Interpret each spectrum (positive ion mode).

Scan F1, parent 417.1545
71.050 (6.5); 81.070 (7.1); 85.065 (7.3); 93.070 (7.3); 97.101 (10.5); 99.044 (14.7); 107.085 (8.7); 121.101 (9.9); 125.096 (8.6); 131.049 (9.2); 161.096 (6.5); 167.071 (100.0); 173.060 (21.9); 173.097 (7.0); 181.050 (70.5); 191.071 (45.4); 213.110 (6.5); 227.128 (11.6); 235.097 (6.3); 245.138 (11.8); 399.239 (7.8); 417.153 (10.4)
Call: The ion is C22H25O8+. This scan alone may not settle the call. It comes off at 4.2 min.
Peak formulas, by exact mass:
- 417.153 precursor
- 235.097 C13H15O4+
- 227.128 C12H19O4+
- 191.071 C11H11O3+
- 181.050 C9H9O4+
- 173.097 C12H13O+
- 173.060 C11H9O2+
- 167.071 C9H11O3+
- 161.096 C11H13O+
- 131.049 C9H7O+
- 125.096 C8H13O+
- 121.101 C9H13+
- 107.085 C8H11+
- 99.044 C5H7O2+
- 97.101 C7H13+
- 93.070 C7H9+
- 85.065 C5H9O+
- 81.070 C6H9+
- 71.050 C4H7O+

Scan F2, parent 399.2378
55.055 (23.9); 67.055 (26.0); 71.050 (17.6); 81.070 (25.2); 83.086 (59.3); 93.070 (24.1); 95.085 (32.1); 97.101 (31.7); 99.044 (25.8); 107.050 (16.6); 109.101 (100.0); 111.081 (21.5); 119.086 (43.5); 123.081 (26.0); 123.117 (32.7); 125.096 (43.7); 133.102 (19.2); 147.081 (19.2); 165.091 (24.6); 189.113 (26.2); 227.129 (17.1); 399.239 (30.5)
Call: C21H35O7+; most likely C21H34O7 as [M+H]+. No structure assigned. This scan alone may not settle the call. It comes off at 4.1 min.
Peak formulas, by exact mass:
- 399.239 precursor
- 189.113 C9H17O4+
- 165.091 C10H13O2+
- 147.081 C10H11O+
- 133.102 C10H13+
- 125.096 C8H13O+
- 123.117 C9H15+
- 119.086 C9H11+
- 111.081 C7H11O+
- 109.101 C8H13+
- 107.050 C7H7O+
- 99.044 C5H7O2+
- 97.101 C7H13+
- 95.085 C7H11+
- 93.070 C7H9+
- 83.086 C6H11+
- 81.070 C6H9+
- 71.050 C4H7O+
- 67.055 C5H7+
- 55.055 C4H7+

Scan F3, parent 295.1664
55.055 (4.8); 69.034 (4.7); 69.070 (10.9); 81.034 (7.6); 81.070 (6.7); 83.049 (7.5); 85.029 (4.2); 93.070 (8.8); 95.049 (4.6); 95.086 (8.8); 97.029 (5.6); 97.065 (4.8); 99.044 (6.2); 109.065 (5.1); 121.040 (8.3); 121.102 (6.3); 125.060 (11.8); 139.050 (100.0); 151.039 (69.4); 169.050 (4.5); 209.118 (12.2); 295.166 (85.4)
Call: C15H23N2O4+; most likely C15H22N2O4 as [M+H]+. No structure assigned. It comes off at 2.8 min.
Peak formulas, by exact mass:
- 295.166 precursor
- 209.118 C12H17O3+
- 169.050 C8H9O4+
- 151.039 C8H7O3+
- 139.050 C6H7N2O2+
- 125.060 C7H9O2+
- 121.102 C9H13+
- 121.040 C6H5N2O+
- 109.065 C7H9O+
- 99.044 C5H7O2+
- 97.065 C6H9O+
- 97.029 C5H5O2+
- 95.086 C7H11+
- 95.049 C6H7O+
- 93.070 C7H9+
- 85.029 C4H5O2+
- 83.049 C5H7O+
- 81.070 C6H9+
- 81.034 C5H5O+
- 69.070 C5H9+
- 69.034 C4H5O+
- 55.055 C4H7+

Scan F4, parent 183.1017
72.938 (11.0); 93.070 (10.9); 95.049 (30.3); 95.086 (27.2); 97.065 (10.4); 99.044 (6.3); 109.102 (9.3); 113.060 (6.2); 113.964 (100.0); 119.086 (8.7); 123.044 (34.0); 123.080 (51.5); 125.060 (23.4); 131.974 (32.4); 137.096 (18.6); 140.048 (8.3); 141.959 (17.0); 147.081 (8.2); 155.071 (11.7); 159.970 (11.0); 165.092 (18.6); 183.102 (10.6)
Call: C10H15O3+; most likely C10H14O3 as [M+H]+. No structure assigned. It comes off at 6.3 min.
Peak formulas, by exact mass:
- 183.102 precursor
- 165.092 C10H13O2+
- 155.071 C8H11O3+
- 147.081 C10H11O+
- 137.096 C9H13O+
- 125.060 C7H9O2+
- 123.044 C7H7O2+
- 119.086 C9H11+
- 113.060 C6H9O2+
- 109.102 C8H13+
- 99.044 C5H7O2+
- 97.065 C6H9O+
- 95.086 C7H11+
- 95.049 C6H7O+
- 93.070 C7H9+

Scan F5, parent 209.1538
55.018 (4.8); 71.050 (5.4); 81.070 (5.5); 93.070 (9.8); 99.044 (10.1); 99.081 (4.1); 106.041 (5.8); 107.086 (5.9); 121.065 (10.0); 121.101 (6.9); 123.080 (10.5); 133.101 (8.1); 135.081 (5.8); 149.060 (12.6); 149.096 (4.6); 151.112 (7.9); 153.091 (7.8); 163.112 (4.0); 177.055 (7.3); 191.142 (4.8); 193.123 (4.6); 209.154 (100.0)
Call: C13H21O2+; most likely C13H20O2 as [M+H]+. No structure assigned. It comes off at 4.4 min.
Peak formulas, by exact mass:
- 209.154 precursor
- 193.123 C12H17O2+
- 191.142 C13H19O+
- 163.112 C11H15O+
- 153.091 C9H13O2+
- 151.112 C10H15O+
- 149.096 C10H13O+
- 135.081 C9H11O+
- 133.101 C10H13+
- 121.101 C9H13+
- 121.065 C8H9O+
- 107.086 C8H11+
- 106.041 C7H6O+•
- 99.081 C6H11O+
- 99.044 C5H7O2+
- 93.070 C7H9+
- 81.070 C6H9+
- 71.050 C4H7O+
- 55.018 C3H3O+

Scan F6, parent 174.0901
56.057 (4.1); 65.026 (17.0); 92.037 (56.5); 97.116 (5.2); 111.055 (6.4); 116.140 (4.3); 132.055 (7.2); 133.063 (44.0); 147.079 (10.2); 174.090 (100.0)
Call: Precursor loses HCN to 147.079. Low-mass fragments fit 132.055 C7H6N3+. It comes off at 8.8 min.

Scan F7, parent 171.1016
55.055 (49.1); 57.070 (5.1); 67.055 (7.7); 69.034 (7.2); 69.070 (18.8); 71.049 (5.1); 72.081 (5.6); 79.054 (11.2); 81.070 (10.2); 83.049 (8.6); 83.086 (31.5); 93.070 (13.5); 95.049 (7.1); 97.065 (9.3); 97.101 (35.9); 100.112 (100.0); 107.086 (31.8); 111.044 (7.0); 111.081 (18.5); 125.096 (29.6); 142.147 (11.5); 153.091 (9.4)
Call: C9H15O3+; most likely C9H14O3 as [M+H]+. No structure assigned. It comes off at 4.4 min.
Peak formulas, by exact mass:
- 153.091 C9H13O2+
- 125.096 C8H13O+
- 111.081 C7H11O+
- 111.044 C6H7O2+
- 107.086 C8H11+
- 97.101 C7H13+
- 97.065 C6H9O+
- 95.049 C6H7O+
- 93.070 C7H9+
- 83.086 C6H11+
- 83.049 C5H7O+
- 81.070 C6H9+
- 79.054 C6H7+
- 71.049 C4H7O+
- 69.070 C5H9+
- 69.034 C4H5O+
- 67.055 C5H7+
- 57.070 C4H9+
- 55.055 C4H7+

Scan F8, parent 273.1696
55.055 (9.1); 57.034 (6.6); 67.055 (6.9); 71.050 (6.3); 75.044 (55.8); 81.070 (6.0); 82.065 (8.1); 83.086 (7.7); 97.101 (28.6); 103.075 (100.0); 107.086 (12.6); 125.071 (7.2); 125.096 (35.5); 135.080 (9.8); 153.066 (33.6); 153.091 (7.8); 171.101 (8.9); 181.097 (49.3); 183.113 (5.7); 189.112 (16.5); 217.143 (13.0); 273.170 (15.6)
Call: C14H25O5+; most likely C14H24O5 as [M+H]+. No structure assigned. This scan alone may not settle the call. It comes off at 3.7 min.
Peak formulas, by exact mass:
- 273.170 precursor
- 217.143 C11H21O4+
- 189.112 C9H17O4+
- 171.101 C9H15O3+
- 153.091 C9H13O2+
- 135.080 C9H11O+
- 125.096 C8H13O+
- 107.086 C8H11+
- 103.075 C5H11O2+
- 97.101 C7H13+
- 83.086 C6H11+
- 81.070 C6H9+
- 75.044 C3H7O2+
- 71.050 C4H7O+
- 67.055 C5H7+
- 57.034 C3H5O+
- 55.055 C4H7+

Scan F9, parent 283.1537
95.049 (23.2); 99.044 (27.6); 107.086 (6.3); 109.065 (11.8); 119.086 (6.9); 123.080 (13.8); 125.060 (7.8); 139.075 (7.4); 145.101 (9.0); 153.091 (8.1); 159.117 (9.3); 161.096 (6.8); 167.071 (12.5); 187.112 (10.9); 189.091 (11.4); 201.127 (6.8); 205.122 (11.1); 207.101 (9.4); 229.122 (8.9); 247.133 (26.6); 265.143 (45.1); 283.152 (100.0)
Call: Precursor loses H2O to 265.143, 2 H2O to 247.133, 3 H2O to 229.122. Low-mass fragments fit 167.071 C9H11O3+, 159.117 C12H15+, 145.101 C11H13+, 125.060 C7H9O2+, 119.086 C9H11+, 109.065 C7H9O+, 107.086 C8H11+, 99.044 C5H7O2+, 95.049 C6H7O+. It comes off at 2.4 min.

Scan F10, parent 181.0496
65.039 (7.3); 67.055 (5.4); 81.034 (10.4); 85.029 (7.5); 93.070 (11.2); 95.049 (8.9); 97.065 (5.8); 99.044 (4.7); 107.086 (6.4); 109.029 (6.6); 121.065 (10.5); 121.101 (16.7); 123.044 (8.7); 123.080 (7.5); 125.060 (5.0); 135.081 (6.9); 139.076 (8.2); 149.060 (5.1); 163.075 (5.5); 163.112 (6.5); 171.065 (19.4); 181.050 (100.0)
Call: The ion is C9H9O4+. It comes off at 3.0 min.
Peak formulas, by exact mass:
- 181.050 precursor
- 125.060 C7H9O2+
- 123.044 C7H7O2+
- 109.029 C6H5O2+
- 99.044 C5H7O2+
- 97.065 C6H9O+
- 95.049 C6H7O+
- 93.070 C7H9+
- 85.029 C4H5O2+
- 81.034 C5H5O+
- 67.055 C5H7+
- 65.039 C5H5+

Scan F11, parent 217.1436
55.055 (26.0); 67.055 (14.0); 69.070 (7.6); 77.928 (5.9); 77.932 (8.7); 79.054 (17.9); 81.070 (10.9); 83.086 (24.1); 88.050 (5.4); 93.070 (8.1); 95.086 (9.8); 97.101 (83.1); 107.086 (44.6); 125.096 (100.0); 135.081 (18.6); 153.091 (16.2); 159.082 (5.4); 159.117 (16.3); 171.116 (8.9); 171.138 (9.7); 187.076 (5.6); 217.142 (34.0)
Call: [M+H]+ of C11H20O4; a weak lead is azelaic acid monoethyl ester, CCOC(=O)CCCCCCCC(=O)O or something close to it. It comes off at 4.2 min.
Ranked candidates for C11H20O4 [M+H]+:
- azelaic acid monoethyl ester, CCOC(=O)CCCCCCCC(=O)O: 46%
- Undecanedioic acid, O=C(O)CCCCCCCCCC(=O)O: 3%
- other: 51%
Peak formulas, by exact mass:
- 217.142 precursor
- 171.138 C10H19O2+
- 153.091 C9H13O2+
- 135.081 C9H11O+
- 125.096 C8H13O+
- 107.086 C8H11+
- 97.101 C7H13+
- 95.086 C7H11+
- 93.070 C7H9+
- 83.086 C6H11+
- 81.070 C6H9+
- 79.054 C6H7+
- 69.070 C5H9+
- 67.055 C5H7+
- 55.055 C4H7+

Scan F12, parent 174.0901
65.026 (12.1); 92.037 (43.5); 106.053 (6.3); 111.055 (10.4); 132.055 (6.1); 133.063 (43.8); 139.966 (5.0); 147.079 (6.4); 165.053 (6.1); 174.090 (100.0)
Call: Precursor loses HCN to 147.079. It comes off at 8.3 min.

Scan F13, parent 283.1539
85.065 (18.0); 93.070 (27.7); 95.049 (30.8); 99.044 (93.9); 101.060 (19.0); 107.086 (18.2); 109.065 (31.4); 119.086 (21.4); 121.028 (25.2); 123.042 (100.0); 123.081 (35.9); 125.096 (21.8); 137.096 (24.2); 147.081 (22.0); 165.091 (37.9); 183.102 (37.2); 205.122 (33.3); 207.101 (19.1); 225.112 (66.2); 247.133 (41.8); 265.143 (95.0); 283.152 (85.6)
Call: Precursor loses H2O to 265.143, 2 H2O to 247.133, C6H10O4 to 137.096. Low-mass fragments fit 165.091 C10H13O2+, 137.096 C9H13O+, 125.096 C8H13O+, 119.086 C9H11+, 109.065 C7H9O+, 107.086 C8H11+, 101.060 C5H9O2+, 99.044 C5H7O2+, 95.049 C6H7O+, 93.070 C7H9+, 85.065 C5H9O+. It comes off at 2.7 min.

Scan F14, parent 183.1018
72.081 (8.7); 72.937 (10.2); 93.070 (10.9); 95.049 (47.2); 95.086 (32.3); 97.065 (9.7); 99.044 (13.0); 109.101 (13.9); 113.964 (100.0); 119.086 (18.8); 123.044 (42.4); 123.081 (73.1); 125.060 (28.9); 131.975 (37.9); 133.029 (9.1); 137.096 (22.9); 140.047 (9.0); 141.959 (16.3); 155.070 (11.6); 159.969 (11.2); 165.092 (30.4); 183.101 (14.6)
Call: C10H15O3+; most likely C10H14O3 as [M+H]+. No structure assigned. It comes off at 6.0 min.
Peak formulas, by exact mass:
- 183.101 precursor
- 165.092 C10H13O2+
- 155.070 C8H11O3+
- 137.096 C9H13O+
- 125.060 C7H9O2+
- 123.044 C7H7O2+
- 119.086 C9H11+
- 109.101 C8H13+
- 99.044 C5H7O2+
- 97.065 C6H9O+
- 95.086 C7H11+
- 95.049 C6H7O+
- 93.070 C7H9+

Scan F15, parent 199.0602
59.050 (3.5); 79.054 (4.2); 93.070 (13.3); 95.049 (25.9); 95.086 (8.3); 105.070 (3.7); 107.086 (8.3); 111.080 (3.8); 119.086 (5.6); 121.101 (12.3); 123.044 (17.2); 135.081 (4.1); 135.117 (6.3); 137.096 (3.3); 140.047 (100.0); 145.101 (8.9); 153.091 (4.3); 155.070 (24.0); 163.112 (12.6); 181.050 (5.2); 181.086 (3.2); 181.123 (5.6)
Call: C9H11O5+; most likely C9H10O5 as [M+H]+. No structure assigned. This scan alone may not settle the call. It comes off at 3.3 min.
Ranked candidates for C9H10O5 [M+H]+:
- Syringic acid, COc1cc(C(=O)O)cc(OC)c1O: 30%
- 3-Hydroxy-4,5-dimethoxybenzoic acid, COc1cc(C(=O)O)cc(O)c1OC: 15%
- other: 55%
Peak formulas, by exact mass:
- 181.050 C9H9O4+
- 155.070 C8H11O3+
- 140.047 C7H8O3+•
- 123.044 C7H7O2+
- 95.049 C6H7O+
- 93.070 C7H9+
- 79.054 C6H7+

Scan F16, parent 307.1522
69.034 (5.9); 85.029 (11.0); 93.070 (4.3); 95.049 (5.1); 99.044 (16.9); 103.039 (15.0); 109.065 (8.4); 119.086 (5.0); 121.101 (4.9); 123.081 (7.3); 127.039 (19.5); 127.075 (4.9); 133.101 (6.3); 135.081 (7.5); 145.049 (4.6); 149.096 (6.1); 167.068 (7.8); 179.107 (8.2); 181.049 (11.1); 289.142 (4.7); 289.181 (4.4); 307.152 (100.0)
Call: C15H24NaO5+; most likely C15H24O5 as [M+Na]+. No structure assigned. It comes off at 2.7 min.
Peak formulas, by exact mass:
- 307.152 precursor
- 289.142 C15H22NaO4+
- 181.049 C9H9O4+
- 179.107 C11H15O2+
- 167.068 C7H12NaO3+
- 149.096 C10H13O+
- 145.049 C6H9O4+
- 135.081 C9H11O+
- 133.101 C10H13+
- 127.075 C7H11O2+
- 127.039 C6H7O3+
- 121.101 C9H13+
- 119.086 C9H11+
- 109.065 C7H9O+
- 103.039 C4H7O3+
- 99.044 C5H7O2+
- 95.049 C6H7O+
- 93.070 C7H9+
- 85.029 C4H5O2+
- 69.034 C4H5O+

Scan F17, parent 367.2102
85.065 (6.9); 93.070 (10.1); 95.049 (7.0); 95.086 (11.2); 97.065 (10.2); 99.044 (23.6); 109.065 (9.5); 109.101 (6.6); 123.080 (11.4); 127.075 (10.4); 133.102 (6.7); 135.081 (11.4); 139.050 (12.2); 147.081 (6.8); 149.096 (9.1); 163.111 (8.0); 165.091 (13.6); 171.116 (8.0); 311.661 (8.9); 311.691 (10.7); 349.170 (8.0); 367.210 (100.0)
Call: C18H32NaO6+; most likely C18H32O6 as [M+Na]+. No structure assigned. This scan alone may not settle the call. It comes off at 2.7 min.
Peak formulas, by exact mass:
- 367.210 precursor
- 171.116 C13H15+
- 165.091 C10H13O2+
- 163.111 C11H15O+
- 149.096 C10H13O+
- 147.081 C10H11O+
- 135.081 C9H11O+
- 133.102 C10H13+
- 127.075 C7H11O2+
- 109.101 C8H13+
- 109.065 C7H9O+
- 99.044 C5H7O2+
- 97.065 C6H9O+
- 95.086 C7H11+
- 95.049 C6H7O+
- 93.070 C7H9+
- 85.065 C5H9O+

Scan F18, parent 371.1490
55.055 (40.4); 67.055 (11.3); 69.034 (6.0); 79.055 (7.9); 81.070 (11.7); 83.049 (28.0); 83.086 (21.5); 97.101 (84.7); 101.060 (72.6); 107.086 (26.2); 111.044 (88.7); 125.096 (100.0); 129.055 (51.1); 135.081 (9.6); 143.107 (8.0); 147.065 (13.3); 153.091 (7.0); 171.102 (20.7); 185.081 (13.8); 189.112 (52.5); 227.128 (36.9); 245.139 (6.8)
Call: Best ion formula, uncertain: C21H23O6+. The call may need more than this one scan. It comes off at 3.5 min.
Peak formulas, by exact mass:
- 189.112 C9H17O4+
- 185.081 C9H13O4+
- 171.102 C9H15O3+
- 153.091 C9H13O2+
- 147.065 C6H11O4+
- 143.107 C8H15O2+
- 135.081 C9H11O+
- 129.055 C6H9O3+
- 125.096 C8H13O+
- 111.044 C6H7O2+
- 107.086 C8H11+
- 101.060 C5H9O2+
- 97.101 C7H13+
- 83.086 C6H11+
- 83.049 C5H7O+
- 81.070 C6H9+
- 79.055 C6H7+
- 69.034 C4H5O+
- 67.055 C5H7+
- 55.055 C4H7+

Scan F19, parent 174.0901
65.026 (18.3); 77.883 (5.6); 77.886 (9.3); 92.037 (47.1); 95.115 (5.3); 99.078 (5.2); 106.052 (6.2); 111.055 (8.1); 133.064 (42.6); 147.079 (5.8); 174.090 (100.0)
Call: Precursor loses HCN to 147.079. It comes off at 7.8 min.

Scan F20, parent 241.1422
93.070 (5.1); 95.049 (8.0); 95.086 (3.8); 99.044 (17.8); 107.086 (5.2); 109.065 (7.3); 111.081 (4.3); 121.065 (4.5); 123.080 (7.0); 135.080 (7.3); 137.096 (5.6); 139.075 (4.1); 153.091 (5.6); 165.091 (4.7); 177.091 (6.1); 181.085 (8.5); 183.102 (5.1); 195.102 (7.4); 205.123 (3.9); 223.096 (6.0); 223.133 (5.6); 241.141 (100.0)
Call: Precursor loses H2O to 223.133. Low-mass fragments fit 165.091 C10H13O2+, 153.091 C9H13O2+, 139.075 C8H11O2+, 137.096 C9H13O+, 135.080 C9H11O+, 121.065 C8H9O+, 111.081 C7H11O+, 109.065 C7H9O+, 107.086 C8H11+, 99.044 C5H7O2+, 95.086 C7H11+, 95.049 C6H7O+, 93.070 C7H9+. It comes off at 1.8 min.

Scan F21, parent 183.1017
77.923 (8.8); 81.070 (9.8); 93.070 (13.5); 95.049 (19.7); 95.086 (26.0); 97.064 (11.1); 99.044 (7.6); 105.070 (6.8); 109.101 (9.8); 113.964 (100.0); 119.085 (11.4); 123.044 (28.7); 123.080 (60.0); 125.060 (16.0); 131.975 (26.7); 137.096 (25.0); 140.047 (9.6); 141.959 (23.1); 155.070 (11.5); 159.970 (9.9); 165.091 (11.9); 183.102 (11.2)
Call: C10H15O3+; most likely C10H14O3 as [M+H]+. No structure assigned. It comes off at 6.6 min.
Peak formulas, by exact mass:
- 183.102 precursor
- 165.091 C10H13O2+
- 155.070 C8H11O3+
- 137.096 C9H13O+
- 125.060 C7H9O2+
- 123.044 C7H7O2+
- 119.085 C9H11+
- 109.101 C8H13+
- 105.070 C8H9+
- 99.044 C5H7O2+
- 97.064 C6H9O+
- 95.086 C7H11+
- 95.049 C6H7O+
- 93.070 C7H9+
- 81.070 C6H9+

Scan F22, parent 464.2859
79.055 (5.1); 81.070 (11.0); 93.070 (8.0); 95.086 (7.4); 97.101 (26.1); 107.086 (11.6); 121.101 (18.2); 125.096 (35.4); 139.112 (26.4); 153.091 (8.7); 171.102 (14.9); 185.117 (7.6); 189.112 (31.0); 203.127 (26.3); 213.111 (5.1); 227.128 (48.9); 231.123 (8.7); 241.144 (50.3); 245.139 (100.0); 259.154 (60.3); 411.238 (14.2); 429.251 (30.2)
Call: Best ion formula, uncertain: C22H42NO9+. It comes off at 4.2 min.
Peak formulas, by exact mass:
- 411.238 C22H35O7+
- 259.154 C13H23O5+
- 245.139 C12H21O5+
- 241.144 C13H21O4+
- 231.123 C11H19O5+
- 227.128 C12H19O4+
- 203.127 C10H19O4+
- 189.112 C9H17O4+
- 185.117 C10H17O3+
- 171.102 C9H15O3+
- 153.091 C9H13O2+
- 139.112 C9H15O+
- 125.096 C8H13O+
- 121.101 C9H13+
- 107.086 C8H11+
- 97.101 C7H13+
- 95.086 C7H11+
- 93.070 C7H9+
- 81.070 C6H9+
- 79.055 C6H7+

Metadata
Sample origin: Homo sapiens
MS platform: Q Exactive
Study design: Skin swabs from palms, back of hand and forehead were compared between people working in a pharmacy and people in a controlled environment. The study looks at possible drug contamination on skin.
Material: skin swab
Title: Pharm vs Control Skin study
Keywords: Skin, Metabolomics, Drugs
